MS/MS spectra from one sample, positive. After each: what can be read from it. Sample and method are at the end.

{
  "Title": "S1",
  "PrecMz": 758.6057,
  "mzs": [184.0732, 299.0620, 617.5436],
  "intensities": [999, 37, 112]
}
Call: Ion C43H85NO7P+, likely [M+H]+ of C43H84NO7P; structure open. The spectrum may be mixed. tR 463 s. CE 23.
Fragment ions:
184.0732 C5H15NO4P+

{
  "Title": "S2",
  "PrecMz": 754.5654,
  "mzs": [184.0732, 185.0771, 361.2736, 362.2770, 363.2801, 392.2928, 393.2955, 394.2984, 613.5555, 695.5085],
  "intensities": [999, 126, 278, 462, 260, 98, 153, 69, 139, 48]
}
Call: Tentative composition C43H79NO7P+. What was isolated is the M+2 isotope of that ion. tR 474 s. CE 23.

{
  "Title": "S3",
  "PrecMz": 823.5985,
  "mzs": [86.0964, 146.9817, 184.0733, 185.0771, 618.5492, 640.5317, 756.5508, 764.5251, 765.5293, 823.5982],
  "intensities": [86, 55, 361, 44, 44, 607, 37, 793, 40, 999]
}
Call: Neutral losses: C3H9N to 764.5251. Formula: undetermined. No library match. tR 443 s. CE 23.

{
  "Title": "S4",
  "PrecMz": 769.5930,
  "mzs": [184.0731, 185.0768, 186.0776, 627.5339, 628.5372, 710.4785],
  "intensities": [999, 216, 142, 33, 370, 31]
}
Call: [M+H]+ of PC O-36:4, C44H82NO7P. What was isolated is the M+1 isotope of that ion. The spectrum may be mixed. tR 450 s. CE 23.

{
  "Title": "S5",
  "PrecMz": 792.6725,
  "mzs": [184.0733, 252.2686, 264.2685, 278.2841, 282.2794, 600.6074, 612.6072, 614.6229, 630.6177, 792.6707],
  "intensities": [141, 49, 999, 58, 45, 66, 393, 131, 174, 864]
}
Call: A weak lead: HexCer 42:2;O2, C48H91NO8, [M+H-H2O]+. tR 498 s. CE 23.
Fragment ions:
792.6707 C48H90NO7+ (precursor)
630.6177 C42H80NO2+
614.6229 C42H80NO+
612.6072 C42H78NO+
600.6074 C41H78NO+
282.2794 C18H36NO+
278.2841 C19H36N+
264.2685 C18H34N+
252.2686 C17H34N+
184.0733 C9H12O4+•

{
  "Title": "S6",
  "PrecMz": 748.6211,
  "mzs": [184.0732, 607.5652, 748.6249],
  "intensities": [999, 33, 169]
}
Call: Ion C42H87NO7P+, likely [M+H]+ of C42H86NO7P; structure open. tR 494 s. CE 23.
Fragment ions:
748.6249 C42H87NO7P+ (precursor)
184.0732 C5H15NO4P+

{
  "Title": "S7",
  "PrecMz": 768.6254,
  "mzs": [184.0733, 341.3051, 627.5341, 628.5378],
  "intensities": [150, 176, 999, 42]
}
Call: Tentative composition C45H87NO6P+. Another ion of the same compound would help confirm this. The spectrum may be mixed. tR 457 s. CE 23.
Fragment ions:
341.3051 C21H41O3+
184.0733 C5H15NO4P+

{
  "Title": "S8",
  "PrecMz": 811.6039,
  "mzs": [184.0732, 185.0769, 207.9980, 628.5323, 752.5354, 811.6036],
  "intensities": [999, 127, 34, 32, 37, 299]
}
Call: Likely the lipid PC 38:4 (C46H84NO8P, [M+H]+). What was isolated is the M+1 isotope of that ion. tR 444 s. CE 23.

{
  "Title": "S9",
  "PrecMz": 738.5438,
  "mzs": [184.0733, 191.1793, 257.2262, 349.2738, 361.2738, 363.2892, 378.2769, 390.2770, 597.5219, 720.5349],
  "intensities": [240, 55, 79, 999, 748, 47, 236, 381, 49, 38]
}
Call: Ion C42H77NO7P+, likely [M+H]+ of C42H76NO7P; structure open. Class: Glycerophospholipids. tR 456 s. CE 23.
Fragment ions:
390.2770 C20H41NO4P+
378.2769 C19H41NO4P+
363.2892 C23H39O3+
361.2738 C23H37O3+
349.2738 C22H37O3+
257.2262 C19H29+
191.1793 C14H23+
184.0733 C5H15NO4P+

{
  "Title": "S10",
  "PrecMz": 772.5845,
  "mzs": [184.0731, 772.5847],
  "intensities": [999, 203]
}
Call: Ion C43H83NO8P+, likely [M+H]+ of C43H82NO8P; structure open. A better scan would help confirm this. tR 448 s. CE 23.
Fragment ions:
772.5847 C43H83NO8P+ (precursor)
184.0731 C5H15NO4P+

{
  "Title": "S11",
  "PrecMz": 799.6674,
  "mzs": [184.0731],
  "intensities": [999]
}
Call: Ion C46H92N2O6P+, likely [M+H]+ of C46H91N2O6P; structure open. tR 481 s. CE 23.
Fragment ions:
184.0731 C5H15NO4P+

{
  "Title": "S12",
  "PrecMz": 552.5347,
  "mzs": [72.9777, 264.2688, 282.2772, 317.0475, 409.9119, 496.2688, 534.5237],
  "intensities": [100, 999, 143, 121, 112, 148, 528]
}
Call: A weak lead: Cer 35:1;O2, C35H69NO3, [M+H]+. A better scan would help confirm this. tR 462 s. CE 23.
Fragment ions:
534.5237 C35H68NO2+ loss of H2O
264.2688 C18H34N+

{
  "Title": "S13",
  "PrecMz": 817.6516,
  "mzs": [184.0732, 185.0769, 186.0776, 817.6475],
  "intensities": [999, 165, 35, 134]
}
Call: [M+H]+ of PC 38:1, C46H90NO8P. What was isolated is the M+1 isotope of that ion. The spectrum may be mixed. tR 515 s. CE 23.

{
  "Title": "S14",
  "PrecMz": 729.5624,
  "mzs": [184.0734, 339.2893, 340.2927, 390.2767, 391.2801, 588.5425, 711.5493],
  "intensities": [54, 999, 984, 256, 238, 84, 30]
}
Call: The ion is C41H79NO7P+. What was isolated is the M+1 isotope of that ion. tR 470 s. CE 23.

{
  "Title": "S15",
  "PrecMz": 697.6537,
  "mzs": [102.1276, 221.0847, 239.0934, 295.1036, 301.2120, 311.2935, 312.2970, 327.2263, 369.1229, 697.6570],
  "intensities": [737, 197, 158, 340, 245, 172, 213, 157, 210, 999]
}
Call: Tentative composition C43H86NO5+. What was isolated is the M+1 isotope of that ion. tR 513 s. CE 23.

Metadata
Sample origin: Homo sapiens
MS platform: Thermo Orbitrap Exploris 240
Material: cultured fibroblast cells
Treatment: mock infection
Strain: HFF-hTERT fibroblasts
Time: 24 hours post infection
Sample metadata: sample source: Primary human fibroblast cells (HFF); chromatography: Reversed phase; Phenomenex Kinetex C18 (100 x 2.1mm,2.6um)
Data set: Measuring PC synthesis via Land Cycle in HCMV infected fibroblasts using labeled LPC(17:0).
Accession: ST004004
